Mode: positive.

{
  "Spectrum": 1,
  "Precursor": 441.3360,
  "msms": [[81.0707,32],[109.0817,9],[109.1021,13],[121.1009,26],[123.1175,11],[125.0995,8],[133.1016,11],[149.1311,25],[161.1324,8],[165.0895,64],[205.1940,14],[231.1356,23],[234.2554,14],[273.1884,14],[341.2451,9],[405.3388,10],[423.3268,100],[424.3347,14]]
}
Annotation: Assigned ions: 423.3268 C29H43O2+, 165.0895 C10H13O2+, 149.1311 C11H17+, 121.1009 C9H13+. Tentatively Vatiquinone, CC(C)=CCCC(C)=CCCC(C)=CCCC(C)(O)CCC1=C(C)C(=O)C(C)=C(C)C1=O (C29H44O3, [M+H]+). Class: Prenol lipids. Observed at 666 s.
Chance of each structure for C29H44O3 [M+H]+: Vatiquinone, CC(C)=CCCC(C)=CCCC(C)=CCCC(C)(O)CCC1=C(C)C(=O)C(C)=C(C)C1=O, p=0.66; none of these, p=0.34

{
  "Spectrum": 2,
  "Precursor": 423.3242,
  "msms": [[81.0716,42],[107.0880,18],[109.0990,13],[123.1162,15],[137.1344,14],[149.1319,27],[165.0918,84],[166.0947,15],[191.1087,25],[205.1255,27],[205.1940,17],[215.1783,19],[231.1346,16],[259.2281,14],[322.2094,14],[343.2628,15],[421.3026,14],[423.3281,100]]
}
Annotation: Small ions: 149.1319 C11H17+, 123.1162 C9H15+. Observed at 666 s.

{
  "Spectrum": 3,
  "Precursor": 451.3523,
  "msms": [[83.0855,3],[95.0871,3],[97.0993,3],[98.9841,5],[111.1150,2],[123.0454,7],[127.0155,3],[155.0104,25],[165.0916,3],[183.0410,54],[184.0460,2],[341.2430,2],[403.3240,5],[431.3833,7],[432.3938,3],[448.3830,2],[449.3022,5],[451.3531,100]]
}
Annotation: Best ion formula, uncertain: C29H48NaO2+. This ion alone may not settle the call. Observed at 662 s.

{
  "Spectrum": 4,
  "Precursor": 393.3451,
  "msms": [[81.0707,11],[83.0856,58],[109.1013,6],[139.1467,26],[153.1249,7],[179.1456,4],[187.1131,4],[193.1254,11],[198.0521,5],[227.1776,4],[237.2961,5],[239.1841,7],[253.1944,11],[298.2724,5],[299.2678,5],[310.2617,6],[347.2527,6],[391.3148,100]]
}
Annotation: Small ions: 139.1467 C10H19+, 109.1013 C8H13+, 83.0856 C6H11+. Observed at 663 s.

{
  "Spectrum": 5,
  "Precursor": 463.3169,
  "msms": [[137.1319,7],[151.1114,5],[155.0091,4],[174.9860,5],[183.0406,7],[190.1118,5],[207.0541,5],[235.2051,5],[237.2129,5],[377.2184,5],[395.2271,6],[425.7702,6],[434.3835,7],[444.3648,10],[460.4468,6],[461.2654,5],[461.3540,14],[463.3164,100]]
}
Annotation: Ion formula C29H44NaO3+; adduct and structure open. This ion alone may not settle the call. Observed at 664 s.

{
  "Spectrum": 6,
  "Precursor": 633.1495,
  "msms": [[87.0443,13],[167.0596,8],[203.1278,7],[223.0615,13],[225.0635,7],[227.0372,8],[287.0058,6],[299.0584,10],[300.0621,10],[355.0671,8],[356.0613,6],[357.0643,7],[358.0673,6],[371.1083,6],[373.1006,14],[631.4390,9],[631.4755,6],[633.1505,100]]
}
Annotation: Small ions: 87.0443 C4H7O2+. Observed at 666 s.

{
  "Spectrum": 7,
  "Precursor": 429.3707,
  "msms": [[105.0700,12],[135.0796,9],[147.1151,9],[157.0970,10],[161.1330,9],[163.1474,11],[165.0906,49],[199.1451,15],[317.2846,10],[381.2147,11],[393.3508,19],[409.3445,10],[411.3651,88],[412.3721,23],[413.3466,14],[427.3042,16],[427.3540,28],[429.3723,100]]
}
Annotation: Fragment formulas: 393.3508 C29H45+, 165.0906 C10H13O2+. Best ion formula, uncertain: C29H49O2+. Possibly formed in the source. Observed at 662 s.

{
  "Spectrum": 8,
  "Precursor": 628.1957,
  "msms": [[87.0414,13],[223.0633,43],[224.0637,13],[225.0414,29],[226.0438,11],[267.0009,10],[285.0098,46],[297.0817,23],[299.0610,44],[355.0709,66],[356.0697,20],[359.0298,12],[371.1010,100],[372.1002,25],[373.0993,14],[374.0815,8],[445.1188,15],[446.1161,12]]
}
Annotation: Reads as siloxane background ion. Observed at 663 s.

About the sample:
Organism: Mus musculus
Acquired on: Bruker impact HD (Q-TOF)
Preparation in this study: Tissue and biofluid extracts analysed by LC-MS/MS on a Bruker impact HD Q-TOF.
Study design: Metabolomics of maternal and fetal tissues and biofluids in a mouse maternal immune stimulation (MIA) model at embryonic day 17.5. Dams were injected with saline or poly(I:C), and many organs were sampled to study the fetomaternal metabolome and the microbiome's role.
Treatment: saline (vehicle control)
Time: embryonic day 17.5
Material: feces
Study: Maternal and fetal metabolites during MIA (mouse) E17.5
Tags: Microbiome, pregnancy, fetomaternal
